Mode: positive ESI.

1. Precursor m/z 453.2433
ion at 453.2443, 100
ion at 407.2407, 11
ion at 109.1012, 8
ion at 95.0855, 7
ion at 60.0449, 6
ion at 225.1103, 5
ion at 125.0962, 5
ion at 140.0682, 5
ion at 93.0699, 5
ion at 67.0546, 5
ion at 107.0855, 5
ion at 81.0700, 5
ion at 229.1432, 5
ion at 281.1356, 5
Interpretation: Fragments with one fitting formula: 109.1012 C8H13+, 107.0855 C8H11+, 95.0855 C7H11+, 93.0699 C7H9+, 81.0700 C6H9+, 67.0546 C5H7+, 60.0449 C2H6NO+. Formula: undetermined. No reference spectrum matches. tR 246 s.

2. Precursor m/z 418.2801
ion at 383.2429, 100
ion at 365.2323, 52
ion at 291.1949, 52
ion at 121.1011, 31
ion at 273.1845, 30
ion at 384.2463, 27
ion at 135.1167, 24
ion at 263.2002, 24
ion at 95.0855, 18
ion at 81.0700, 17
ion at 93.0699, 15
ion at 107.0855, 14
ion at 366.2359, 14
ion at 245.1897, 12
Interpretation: Tentatively the lipid MG 18:3;O3 (C21H36O7, [M+NH4]+). Confidence 0.56. tR 247 s.
Assigned peaks: 81.0700 C6H9+ | 93.0699 C7H9+ | 95.0855 C7H11+ | 107.0855 C8H11+ | 121.1011 C9H13+ | 135.1167 C10H15+ | 273.1845 C18H25O2+ (C3H15NO5 lost) | 291.1949 C18H27O3+ (C3H13NO4 lost) | 365.2323 C21H33O5+ (2 H2O + NH3 lost) | 383.2429 C21H35O6+ (H2O + NH3 lost)

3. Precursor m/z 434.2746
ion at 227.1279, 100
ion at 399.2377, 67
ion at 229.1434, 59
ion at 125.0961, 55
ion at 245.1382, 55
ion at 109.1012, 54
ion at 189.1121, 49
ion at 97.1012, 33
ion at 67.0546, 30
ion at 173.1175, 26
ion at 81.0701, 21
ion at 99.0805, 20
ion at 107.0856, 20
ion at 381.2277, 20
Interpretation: Ion C21H40NO8+, likely [M+NH4]+ of C21H36O8; structure open. Confidence 0.95. tR 249 s.
Assigned peaks: 67.0546 C5H7+ | 81.0701 C6H9+ | 97.1012 C7H13+ | 99.0805 C6H11O+ | 107.0856 C8H11+ | 109.1012 C8H13+ | 125.0961 C8H13O+ | 173.1175 C9H17O3+ | 189.1121 C9H17O4+ | 227.1279 C12H19O4+ | 229.1434 C12H21O4+ | 245.1382 C12H21O5+ (C9H19NO3 lost) | 381.2277 C21H33O6+ (2 H2O + NH3 lost) | 399.2377 C21H35O7+ (H2O + NH3 lost)

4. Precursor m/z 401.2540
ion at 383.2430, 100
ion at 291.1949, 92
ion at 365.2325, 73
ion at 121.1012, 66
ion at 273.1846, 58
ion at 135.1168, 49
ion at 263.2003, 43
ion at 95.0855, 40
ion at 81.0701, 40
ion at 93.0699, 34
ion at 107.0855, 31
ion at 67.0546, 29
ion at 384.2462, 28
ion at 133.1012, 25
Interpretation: Ion C21H37O7+, likely [M+H]+ of C21H36O7; structure open. Confidence 0.88. tR 249 s.
Assigned peaks: 67.0546 C5H7+ | 81.0701 C6H9+ | 93.0699 C7H9+ | 95.0855 C7H11+ | 107.0855 C8H11+ | 121.1012 C9H13+ | 133.1012 C10H13+ | 135.1168 C10H15+ | 263.2003 C17H27O2+ (C4H10O5 lost) | 273.1846 C18H25O2+ (C3H12O5 lost) | 291.1949 C18H27O3+ (C3H10O4 lost) | 365.2325 C21H33O5+ (2 H2O lost) | 383.2430 C21H35O6+ (H2O lost)

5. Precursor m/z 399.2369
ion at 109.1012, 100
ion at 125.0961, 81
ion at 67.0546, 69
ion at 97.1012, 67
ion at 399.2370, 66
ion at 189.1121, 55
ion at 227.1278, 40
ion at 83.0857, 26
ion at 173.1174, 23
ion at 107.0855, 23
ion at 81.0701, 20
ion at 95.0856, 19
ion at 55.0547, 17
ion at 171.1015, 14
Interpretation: Candidate ion formulas, none certain: C21H35O7+ (score 0.86, explains 100%). Under C21H35O7+: peaks explained: 227.1278 C12H19O4+, 189.1121 C9H17O4+, 173.1174 C9H17O3+, 171.1015 C9H15O3+, 125.0961 C8H13O+, 109.1012 C8H13+, 107.0855 C8H11+, 97.1012 C7H13+, 95.0856 C7H11+, 83.0857 C6H11+, 81.0701 C6H9+, 67.0546 C5H7+, 55.0547 C4H7+. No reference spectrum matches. tR 254 s.

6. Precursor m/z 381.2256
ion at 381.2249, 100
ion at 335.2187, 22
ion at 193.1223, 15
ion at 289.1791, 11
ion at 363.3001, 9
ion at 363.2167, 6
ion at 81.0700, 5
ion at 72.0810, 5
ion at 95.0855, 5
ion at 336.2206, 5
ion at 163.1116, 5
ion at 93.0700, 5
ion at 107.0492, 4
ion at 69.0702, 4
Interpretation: Ion formula probably C19H34NaO6+. Another ion of the same compound would help confirm this. Confidence 0.60. tR 255 s.
Assigned peaks: 69.0702 C5H9+ | 81.0700 C6H9+ | 93.0700 C7H9+ | 95.0855 C7H11+ | 107.0492 C7H7O+ | 163.1116 C11H15O+ | 193.1223 C12H17O2+ (C7H17NaO4 lost) | 335.2187 C18H32NaO4+ (CH2O2 lost) | 381.2249 precursor

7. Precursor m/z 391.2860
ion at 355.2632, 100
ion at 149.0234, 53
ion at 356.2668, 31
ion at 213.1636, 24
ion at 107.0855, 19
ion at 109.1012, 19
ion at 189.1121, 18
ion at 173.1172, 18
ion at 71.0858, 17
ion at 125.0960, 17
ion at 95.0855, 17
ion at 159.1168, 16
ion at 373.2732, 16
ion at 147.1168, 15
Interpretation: Ion formula probably C24H39O4+. Class: Steroids and steroid derivatives. Confidence 0.80. tR 257 s.
Assigned peaks: 71.0858 C5H11+ | 95.0855 C7H11+ | 107.0855 C8H11+ | 109.1012 C8H13+ | 125.0960 C8H13O+ | 147.1168 C11H15+ | 149.0234 C8H5O3+ | 159.1168 C12H15+ | 173.1172 C9H17O3+ | 189.1121 C9H17O4+ | 213.1636 C16H21+ (C8H18O4 lost) | 355.2632 C24H35O2+ (2 H2O lost) | 373.2732 C24H37O3+ (H2O lost)

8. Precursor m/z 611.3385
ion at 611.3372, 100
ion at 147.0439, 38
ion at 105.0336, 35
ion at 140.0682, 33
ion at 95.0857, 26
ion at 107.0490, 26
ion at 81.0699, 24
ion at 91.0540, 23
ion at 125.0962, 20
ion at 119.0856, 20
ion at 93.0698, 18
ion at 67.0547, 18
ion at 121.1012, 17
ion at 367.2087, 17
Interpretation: Fragments with one fitting formula: 121.1012 C9H13+, 119.0856 C9H11+, 95.0857 C7H11+, 93.0698 C7H9+, 91.0540 C7H7+, 81.0699 C6H9+, 67.0547 C5H7+. Formula: undetermined. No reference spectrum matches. tR 260 s.

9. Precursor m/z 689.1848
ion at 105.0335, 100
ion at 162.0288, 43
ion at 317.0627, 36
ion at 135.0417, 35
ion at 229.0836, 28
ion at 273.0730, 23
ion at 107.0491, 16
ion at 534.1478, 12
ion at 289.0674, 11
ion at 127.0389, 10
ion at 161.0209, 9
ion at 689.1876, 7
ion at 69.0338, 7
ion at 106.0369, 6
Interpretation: Ion C34H34NaO14+, likely [M+Na]+ of C34H34O14; structure open. Confidence 0.78. tR 261 s.
Assigned peaks: 69.0338 C4H5O+ | 105.0335 C7H5O+ | 107.0491 C7H7O+ | 127.0389 C6H7O3+ | 135.0417 C6H8NaO2+ | 161.0209 C7H6NaO3+ | 162.0288 C7H7NaO3+• | 229.0836 C12H14NaO3+ | 273.0730 C13H14NaO5+ | 289.0674 C13H14NaO6+ | 317.0627 C14H14NaO7+ | 534.1478 C27H27NaO10+• | 689.1876 precursor

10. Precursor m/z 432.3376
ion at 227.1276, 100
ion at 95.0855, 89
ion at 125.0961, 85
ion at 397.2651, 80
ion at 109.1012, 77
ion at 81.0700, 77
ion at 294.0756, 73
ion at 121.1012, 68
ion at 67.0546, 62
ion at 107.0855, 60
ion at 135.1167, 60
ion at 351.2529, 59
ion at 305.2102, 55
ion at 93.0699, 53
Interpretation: Fragments with one fitting formula: 135.1167 C10H15+, 121.1012 C9H13+, 109.1012 C8H13+, 107.0855 C8H11+, 95.0855 C7H11+, 93.0699 C7H9+, 81.0700 C6H9+, 67.0546 C5H7+. Formula: undetermined. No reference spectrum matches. tR 263 s.

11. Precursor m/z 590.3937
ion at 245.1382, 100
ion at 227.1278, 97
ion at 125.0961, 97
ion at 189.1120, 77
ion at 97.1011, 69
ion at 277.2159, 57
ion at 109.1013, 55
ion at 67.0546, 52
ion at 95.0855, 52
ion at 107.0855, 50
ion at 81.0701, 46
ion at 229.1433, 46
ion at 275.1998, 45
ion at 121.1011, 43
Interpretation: Fragments with one fitting formula: 121.1011 C9H13+, 109.1013 C8H13+, 107.0855 C8H11+, 97.1011 C7H13+, 95.0855 C7H11+, 81.0701 C6H9+, 67.0546 C5H7+. Formula: undetermined. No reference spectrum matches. tR 265 s.

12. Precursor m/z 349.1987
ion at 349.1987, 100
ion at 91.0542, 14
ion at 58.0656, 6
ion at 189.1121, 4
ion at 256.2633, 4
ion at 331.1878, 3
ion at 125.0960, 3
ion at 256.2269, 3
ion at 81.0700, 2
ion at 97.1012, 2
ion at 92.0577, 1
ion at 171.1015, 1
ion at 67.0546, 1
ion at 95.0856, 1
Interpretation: Ion C18H30NaO5+, likely [M+Na]+ of C18H30O5; structure open. Confidence 0.77. tR 266 s.
Assigned peaks: 67.0546 C5H7+ | 81.0700 C6H9+ | 91.0542 C7H7+ | 95.0856 C7H11+ | 97.1012 C7H13+ | 125.0960 C8H13O+ | 171.1015 C9H15O3+ (C9H15NaO2 lost) | 189.1121 C9H17O4+ (C9H13NaO lost) | 331.1878 C18H28NaO4+ (H2O lost) | 349.1987 precursor

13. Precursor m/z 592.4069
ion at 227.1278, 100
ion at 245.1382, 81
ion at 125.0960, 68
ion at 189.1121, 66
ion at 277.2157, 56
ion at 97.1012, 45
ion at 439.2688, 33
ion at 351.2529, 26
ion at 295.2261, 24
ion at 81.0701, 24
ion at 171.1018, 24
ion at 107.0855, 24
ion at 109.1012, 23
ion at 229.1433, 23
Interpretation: Fragments with one fitting formula: 109.1012 C8H13+, 107.0855 C8H11+, 97.1012 C7H13+, 81.0701 C6H9+. Formula: undetermined. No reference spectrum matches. tR 266 s.

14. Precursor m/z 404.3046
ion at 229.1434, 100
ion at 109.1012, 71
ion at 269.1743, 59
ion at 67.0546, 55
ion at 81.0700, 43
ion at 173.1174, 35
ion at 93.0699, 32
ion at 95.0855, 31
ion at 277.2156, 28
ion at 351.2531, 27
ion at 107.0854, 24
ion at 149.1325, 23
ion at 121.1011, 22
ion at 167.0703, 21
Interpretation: Fragments with one fitting formula: 149.1325 C11H17+, 121.1011 C9H13+, 109.1012 C8H13+, 107.0854 C8H11+, 95.0855 C7H11+, 93.0699 C7H9+, 81.0700 C6H9+, 67.0546 C5H7+. Formula: undetermined. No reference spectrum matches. tR 269 s.

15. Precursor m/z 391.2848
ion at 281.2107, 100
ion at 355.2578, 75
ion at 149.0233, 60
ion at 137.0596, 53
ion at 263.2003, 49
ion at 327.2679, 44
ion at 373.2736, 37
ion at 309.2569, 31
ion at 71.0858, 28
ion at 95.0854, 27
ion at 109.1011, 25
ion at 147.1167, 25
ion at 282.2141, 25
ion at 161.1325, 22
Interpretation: Ion C24H39O4+, likely [M+H]+ of C24H38O4; structure open. Confidence 0.79. tR 272 s.
Assigned peaks: 71.0858 C5H11+ | 95.0854 C7H11+ | 109.1011 C8H13+ | 137.0596 C8H9O2+ | 147.1167 C11H15+ | 149.0233 C8H5O3+ | 161.1325 C12H17+ | 263.2003 C17H27O2+ (C7H12O2 lost) | 281.2107 C17H29O3+ (C7H10O lost) | 309.2569 C23H33+ (CH6O4 lost) | 327.2679 C23H35O+ (CH2O2 + H2O lost) | 373.2736 C24H37O3+ (H2O lost)
Candidates for C24H38O4 [M+H]+, with the chance of each: 12-Ketolithocholic acid, CC(CCC(=O)O)C1CCC2C3CCC4CC(O)CCC4(C)C3CC(=O)C12C: 0.30 | 3a,7k-chenodeoxy-cholic-acid, CC(CCC(=O)O)C1CCC2C3C(=O)CC4CC(O)CCC4(C)C3CCC12C: 0.07 | CC(CCC(=O)O)C1CCC2C3CC(=O)C4CC(O)CCC4(C)C3CCC12C: 0.05 | 3beta-Hydroxy-11-oxo-5beta-cholan-24-oic Acid, CC(CCC(=O)O)C1CCC2C3CCC4CC(O)CCC4(C)C3C(=O)CC12C: 0.03 | other: 0.55

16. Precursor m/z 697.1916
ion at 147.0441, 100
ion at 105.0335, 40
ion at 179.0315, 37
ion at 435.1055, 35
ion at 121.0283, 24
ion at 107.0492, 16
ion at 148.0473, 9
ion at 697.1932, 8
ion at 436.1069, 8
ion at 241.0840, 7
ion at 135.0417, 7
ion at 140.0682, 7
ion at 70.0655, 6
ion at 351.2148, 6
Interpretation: Fragments with one fitting formula: 70.0655 C4H8N+. Formula: undetermined. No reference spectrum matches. tR 274 s.

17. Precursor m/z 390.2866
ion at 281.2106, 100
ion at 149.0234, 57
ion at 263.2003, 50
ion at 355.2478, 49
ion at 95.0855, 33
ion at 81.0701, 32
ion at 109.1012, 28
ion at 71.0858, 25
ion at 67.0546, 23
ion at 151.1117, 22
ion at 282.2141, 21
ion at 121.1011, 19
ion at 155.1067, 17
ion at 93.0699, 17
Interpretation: Fragments with one fitting formula: 121.1011 C9H13+, 109.1012 C8H13+, 95.0855 C7H11+, 93.0699 C7H9+, 81.0701 C6H9+, 71.0858 C5H11+, 67.0546 C5H7+. Formula: undetermined. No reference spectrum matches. tR 277 s.

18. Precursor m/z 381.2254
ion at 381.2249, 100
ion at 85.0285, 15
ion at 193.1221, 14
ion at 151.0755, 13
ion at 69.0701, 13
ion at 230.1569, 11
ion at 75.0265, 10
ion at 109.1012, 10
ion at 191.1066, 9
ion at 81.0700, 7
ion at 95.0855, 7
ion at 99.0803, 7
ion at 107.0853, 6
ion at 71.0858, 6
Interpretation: Ion formula probably C19H34NaO6+. Another ion of the same compound would help confirm this. Confidence 0.63. tR 281 s.
Assigned peaks: 69.0701 C5H9+ | 71.0858 C5H11+ | 81.0700 C6H9+ | 85.0285 C4H5O2+ | 95.0855 C7H11+ | 99.0803 C6H11O+ | 107.0853 C8H11+ | 109.1012 C8H13+ | 151.0755 C9H11O2+ | 191.1066 C12H15O2+ (C7H19NaO4 lost) | 193.1221 C12H17O2+ (C7H17NaO4 lost) | 381.2249 precursor

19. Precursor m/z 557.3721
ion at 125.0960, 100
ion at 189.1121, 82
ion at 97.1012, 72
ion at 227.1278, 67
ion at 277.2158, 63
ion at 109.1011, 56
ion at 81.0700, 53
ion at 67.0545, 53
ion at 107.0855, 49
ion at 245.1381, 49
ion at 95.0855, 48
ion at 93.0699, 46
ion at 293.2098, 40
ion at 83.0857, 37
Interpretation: Fragments with one fitting formula: 109.1011 C8H13+, 107.0855 C8H11+, 97.1012 C7H13+, 95.0855 C7H11+, 93.0699 C7H9+, 83.0857 C6H11+, 81.0700 C6H9+, 67.0545 C5H7+. Formula: undetermined. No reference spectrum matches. tR 282 s.

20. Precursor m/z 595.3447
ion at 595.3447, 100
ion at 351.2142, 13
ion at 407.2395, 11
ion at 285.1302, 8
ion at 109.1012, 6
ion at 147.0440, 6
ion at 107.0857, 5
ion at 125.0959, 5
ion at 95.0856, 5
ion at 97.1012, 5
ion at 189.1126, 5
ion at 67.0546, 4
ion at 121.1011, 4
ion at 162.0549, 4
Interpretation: Fragments with one fitting formula: 121.1011 C9H13+, 109.1012 C8H13+, 107.0857 C8H11+, 97.1012 C7H13+, 95.0856 C7H11+, 67.0546 C5H7+. Formula: undetermined. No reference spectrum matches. tR 282 s.

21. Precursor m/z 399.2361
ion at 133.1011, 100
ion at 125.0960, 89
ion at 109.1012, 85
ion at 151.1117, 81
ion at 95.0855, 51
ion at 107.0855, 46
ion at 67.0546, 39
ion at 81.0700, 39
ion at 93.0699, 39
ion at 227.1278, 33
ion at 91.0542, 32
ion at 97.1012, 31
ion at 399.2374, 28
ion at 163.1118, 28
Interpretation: Fragments with one fitting formula: 133.1011 C10H13+, 109.1012 C8H13+, 107.0855 C8H11+, 97.1012 C7H13+, 95.0855 C7H11+, 93.0699 C7H9+, 91.0542 C7H7+, 81.0700 C6H9+, 67.0546 C5H7+. Candidate ion formulas, none certain: C21H35O7+ (score 0.41, explains 100%). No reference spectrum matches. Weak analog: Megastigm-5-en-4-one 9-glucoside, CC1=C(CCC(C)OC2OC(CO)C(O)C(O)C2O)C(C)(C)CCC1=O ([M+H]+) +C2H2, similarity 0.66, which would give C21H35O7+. tR 282 s.

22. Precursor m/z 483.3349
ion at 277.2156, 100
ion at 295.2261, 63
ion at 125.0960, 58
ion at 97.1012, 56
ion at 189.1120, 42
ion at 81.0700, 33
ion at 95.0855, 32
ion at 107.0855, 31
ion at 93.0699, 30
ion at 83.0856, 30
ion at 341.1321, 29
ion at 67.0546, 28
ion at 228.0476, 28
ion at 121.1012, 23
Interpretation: Fragments with one fitting formula: 121.1012 C9H13+, 107.0855 C8H11+, 97.1012 C7H13+, 95.0855 C7H11+, 93.0699 C7H9+, 83.0856 C6H11+, 81.0700 C6H9+, 67.0546 C5H7+. Formula: undetermined. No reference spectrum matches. tR 283 s.

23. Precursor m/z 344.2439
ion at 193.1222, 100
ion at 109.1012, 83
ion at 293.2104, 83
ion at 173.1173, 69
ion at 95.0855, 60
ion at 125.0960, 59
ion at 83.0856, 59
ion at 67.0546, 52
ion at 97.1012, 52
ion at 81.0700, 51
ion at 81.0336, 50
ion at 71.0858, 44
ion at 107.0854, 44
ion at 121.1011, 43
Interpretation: Ion formula probably C18H34NO5+. Confidence 0.78. tR 284 s.
Assigned peaks: 67.0546 C5H7+ | 71.0858 C5H11+ | 81.0336 C5H5O+ | 81.0700 C6H9+ | 83.0856 C6H11+ | 95.0855 C7H11+ | 97.1012 C7H13+ | 107.0854 C8H11+ | 109.1012 C8H13+ | 121.1011 C9H13+ | 125.0960 C8H13O+ | 173.1173 C9H17O3+ (C9H17NO2 lost)

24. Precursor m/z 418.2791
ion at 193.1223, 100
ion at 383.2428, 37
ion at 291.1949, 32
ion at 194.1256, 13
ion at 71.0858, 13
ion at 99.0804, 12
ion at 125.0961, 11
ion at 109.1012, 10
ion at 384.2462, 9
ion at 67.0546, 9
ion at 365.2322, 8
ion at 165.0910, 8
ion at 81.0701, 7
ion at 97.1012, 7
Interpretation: Ion C21H40NO7+, likely [M+NH4]+ of C21H36O7; structure open. Confidence 0.79. tR 288 s.
Assigned peaks: 67.0546 C5H7+ | 71.0858 C5H11+ | 81.0701 C6H9+ | 97.1012 C7H13+ | 99.0804 C6H11O+ | 109.1012 C8H13+ | 125.0961 C8H13O+ | 165.0910 C10H13O2+ | 193.1223 C12H17O2+ | 291.1949 C18H27O3+ (C3H13NO4 lost) | 365.2322 C21H33O5+ (2 H2O + NH3 lost) | 383.2428 C21H35O6+ (H2O + NH3 lost)

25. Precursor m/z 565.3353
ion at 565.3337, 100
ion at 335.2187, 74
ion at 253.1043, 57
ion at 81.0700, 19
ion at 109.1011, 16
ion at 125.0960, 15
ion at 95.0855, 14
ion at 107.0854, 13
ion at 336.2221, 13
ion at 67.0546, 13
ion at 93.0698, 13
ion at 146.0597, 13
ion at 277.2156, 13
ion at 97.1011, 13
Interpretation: Fragments with one fitting formula: 109.1011 C8H13+, 107.0854 C8H11+, 97.1011 C7H13+, 95.0855 C7H11+, 93.0698 C7H9+, 81.0700 C6H9+, 67.0546 C5H7+. Formula: undetermined. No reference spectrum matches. tR 290 s.

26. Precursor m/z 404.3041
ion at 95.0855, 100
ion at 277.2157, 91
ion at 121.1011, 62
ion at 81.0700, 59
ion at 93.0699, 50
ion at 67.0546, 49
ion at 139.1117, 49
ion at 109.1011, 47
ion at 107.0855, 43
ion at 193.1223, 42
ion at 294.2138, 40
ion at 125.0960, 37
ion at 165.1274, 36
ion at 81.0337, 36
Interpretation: Fragments with one fitting formula: 121.1011 C9H13+, 109.1011 C8H13+, 107.0855 C8H11+, 95.0855 C7H11+, 93.0699 C7H9+, 81.0700 C6H9+, 67.0546 C5H7+. Formula: undetermined. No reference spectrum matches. tR 291 s.

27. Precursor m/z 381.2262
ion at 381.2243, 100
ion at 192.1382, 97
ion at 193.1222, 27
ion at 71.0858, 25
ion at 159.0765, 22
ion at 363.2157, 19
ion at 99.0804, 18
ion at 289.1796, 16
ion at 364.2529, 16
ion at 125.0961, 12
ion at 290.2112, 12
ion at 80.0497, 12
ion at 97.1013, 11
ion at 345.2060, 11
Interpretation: Mass differences fit H2O to 363.2157, 2 H2O to 345.2060. Fragments with one fitting formula: 97.1013 C7H13+, 80.0497 C5H6N+, 71.0858 C5H11+. Formula: undetermined. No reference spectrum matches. tR 292 s.

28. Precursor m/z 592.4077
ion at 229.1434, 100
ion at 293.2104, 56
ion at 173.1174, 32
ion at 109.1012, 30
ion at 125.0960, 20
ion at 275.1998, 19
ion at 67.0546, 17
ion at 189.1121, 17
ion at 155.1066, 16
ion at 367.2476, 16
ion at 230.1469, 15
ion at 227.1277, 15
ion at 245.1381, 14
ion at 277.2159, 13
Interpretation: Fragments with one fitting formula: 109.1012 C8H13+, 67.0546 C5H7+. Formula: undetermined. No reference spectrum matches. tR 292 s.

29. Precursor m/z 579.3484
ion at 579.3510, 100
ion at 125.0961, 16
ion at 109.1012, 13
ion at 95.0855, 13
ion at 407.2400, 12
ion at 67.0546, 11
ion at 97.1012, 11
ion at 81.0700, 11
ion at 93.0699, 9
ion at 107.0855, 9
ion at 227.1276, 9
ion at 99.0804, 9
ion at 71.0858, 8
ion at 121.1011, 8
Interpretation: Fragments with one fitting formula: 121.1011 C9H13+, 109.1012 C8H13+, 107.0855 C8H11+, 97.1012 C7H13+, 95.0855 C7H11+, 93.0699 C7H9+, 81.0700 C6H9+, 71.0858 C5H11+, 67.0546 C5H7+. Candidate ion formulas, none certain: C30H52NaO9+ (score 0.11, explains 100%). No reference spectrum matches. tR 299 s.

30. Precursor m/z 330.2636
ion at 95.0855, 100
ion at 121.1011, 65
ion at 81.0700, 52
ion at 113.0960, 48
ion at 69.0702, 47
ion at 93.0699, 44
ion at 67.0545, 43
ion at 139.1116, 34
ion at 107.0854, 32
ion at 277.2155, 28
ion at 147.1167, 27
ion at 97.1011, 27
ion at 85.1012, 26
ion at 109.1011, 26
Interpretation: Tentatively CCCCCC1OC1CC1OC1CCCCCCCC(=O)O or a related isomer (C18H32O4, [M+NH4]+). Confidence 0.52. tR 303 s.
Assigned peaks: 67.0545 C5H7+ | 69.0702 C5H9+ | 81.0700 C6H9+ | 85.1012 C6H13+ | 93.0699 C7H9+ | 95.0855 C7H11+ | 97.1011 C7H13+ | 107.0854 C8H11+ | 109.1011 C8H13+ | 113.0960 C7H13O+ | 121.1011 C9H13+ | 139.1116 C9H15O+ (C9H21NO3 lost) | 147.1167 C11H15+ (C7H21NO4 lost) | 277.2155 C18H29O2+ (2 H2O + NH3 lost)
Candidates for C18H32O4 [M+NH4]+, with the chance of each: CCCCCC1OC1CC1OC1CCCCCCCC(=O)O: 0.41 | other: 0.59

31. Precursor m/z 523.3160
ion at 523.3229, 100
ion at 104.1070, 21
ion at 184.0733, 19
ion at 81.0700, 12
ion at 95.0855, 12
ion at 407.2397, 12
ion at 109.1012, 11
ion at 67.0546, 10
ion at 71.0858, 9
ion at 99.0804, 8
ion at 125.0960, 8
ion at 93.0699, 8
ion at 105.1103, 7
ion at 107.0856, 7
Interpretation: Fragments with one fitting formula: 109.1012 C8H13+, 107.0856 C8H11+, 104.1070 C5H14NO+, 95.0855 C7H11+, 93.0699 C7H9+, 81.0700 C6H9+, 71.0858 C5H11+, 67.0546 C5H7+. Formula: undetermined. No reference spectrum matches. tR 307 s.

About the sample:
Species: Mus musculus
Acquired on: Q Exactive
Method: C18 UHPLC, Q Exactive, positive mode
Strain: C57BL/6N
Material: feces
Data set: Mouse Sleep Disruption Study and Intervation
Tags: Sleep Disruption
